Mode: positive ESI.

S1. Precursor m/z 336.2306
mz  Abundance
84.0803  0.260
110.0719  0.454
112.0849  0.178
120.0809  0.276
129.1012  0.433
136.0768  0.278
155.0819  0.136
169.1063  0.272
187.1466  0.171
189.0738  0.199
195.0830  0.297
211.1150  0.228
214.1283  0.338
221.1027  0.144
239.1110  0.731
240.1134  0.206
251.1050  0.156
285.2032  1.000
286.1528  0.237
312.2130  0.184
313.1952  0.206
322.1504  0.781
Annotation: Fragments with one fitting formula: 120.0809 C8H10N+, 84.0803 C5H10N+. Often a marker: 120.0809 (phenylalanine immonium), 84.0803 (lysine or pipecolate immonium); isomers are possible. tR 3.0 min.

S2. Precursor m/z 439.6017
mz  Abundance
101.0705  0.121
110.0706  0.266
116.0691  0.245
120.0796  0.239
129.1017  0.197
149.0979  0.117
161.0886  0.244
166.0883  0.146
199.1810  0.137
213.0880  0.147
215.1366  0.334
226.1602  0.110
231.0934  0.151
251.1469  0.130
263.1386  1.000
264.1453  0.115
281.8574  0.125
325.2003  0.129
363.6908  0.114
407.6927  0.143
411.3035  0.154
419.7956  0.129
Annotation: Fragments with one fitting formula: 120.0796 C8H10N+, 116.0691 C5H10NO2+, 101.0705 C4H9N2O+. Often a marker: 120.0796 (phenylalanine immonium); isomers are possible. tR 4.2 min.

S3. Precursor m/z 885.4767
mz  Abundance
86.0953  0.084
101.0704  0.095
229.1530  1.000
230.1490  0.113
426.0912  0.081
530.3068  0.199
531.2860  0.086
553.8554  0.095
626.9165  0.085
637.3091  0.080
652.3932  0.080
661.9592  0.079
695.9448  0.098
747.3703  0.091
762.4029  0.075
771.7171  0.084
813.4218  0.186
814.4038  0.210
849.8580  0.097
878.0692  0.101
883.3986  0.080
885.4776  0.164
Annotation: Fragments with one fitting formula: 101.0704 C4H9N2O+, 86.0953 C5H12N+. tR 4.9 min.

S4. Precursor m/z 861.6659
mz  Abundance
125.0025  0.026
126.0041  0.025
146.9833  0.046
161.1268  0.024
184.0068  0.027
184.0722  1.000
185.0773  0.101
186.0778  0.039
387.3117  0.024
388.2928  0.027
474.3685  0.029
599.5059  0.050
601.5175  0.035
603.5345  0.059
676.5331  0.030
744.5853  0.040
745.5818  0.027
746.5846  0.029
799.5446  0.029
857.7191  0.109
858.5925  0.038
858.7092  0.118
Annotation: Ion formula probably C47H94N2O9P+. Class: Glycerophospholipids. tR 9.4 min.
Peak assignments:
- m/z 146.9833 C4H4O4P+
- m/z 603.5345 C39H71O4+
- m/z 744.5853 C42H83NO7P+

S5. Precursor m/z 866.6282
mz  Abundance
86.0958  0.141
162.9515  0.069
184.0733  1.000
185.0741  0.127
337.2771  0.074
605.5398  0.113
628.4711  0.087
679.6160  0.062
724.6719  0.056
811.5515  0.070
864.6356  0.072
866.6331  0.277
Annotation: Ion formula probably C49H89NO9P+. tR 9.8 min.
Peak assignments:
- m/z 86.0958 C5H12N+
- m/z 866.6331 C49H89NO9P+ (precursor)

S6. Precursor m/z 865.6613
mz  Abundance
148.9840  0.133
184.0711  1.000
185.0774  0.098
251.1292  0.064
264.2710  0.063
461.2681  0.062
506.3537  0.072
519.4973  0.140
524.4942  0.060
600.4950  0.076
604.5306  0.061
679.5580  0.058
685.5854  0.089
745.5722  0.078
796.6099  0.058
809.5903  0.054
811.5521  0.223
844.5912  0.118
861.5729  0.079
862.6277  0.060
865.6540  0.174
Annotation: Ion C46H94N2O10P+, likely [M+NH4]+ of C46H90NO10P; structure open. tR 10.0 min.
Peak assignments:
- m/z 679.5580 C38H80O7P+
- m/z 745.5722 C42H82O8P+
- m/z 865.6540 C46H94N2O10P+ (precursor)

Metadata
Source: Homo sapiens
Mass spectrometer: maXis
Sample metadata: method: Bruker maXis Impact II, C18 reversed-phase LC-MS/MS; extract: ethyl acetate and methanol; material: sputum; clinical group: cystic fibrosis
Data set: Longitudinal CF Sputum Samples
Keywords: Cystic Fibrosis
Repository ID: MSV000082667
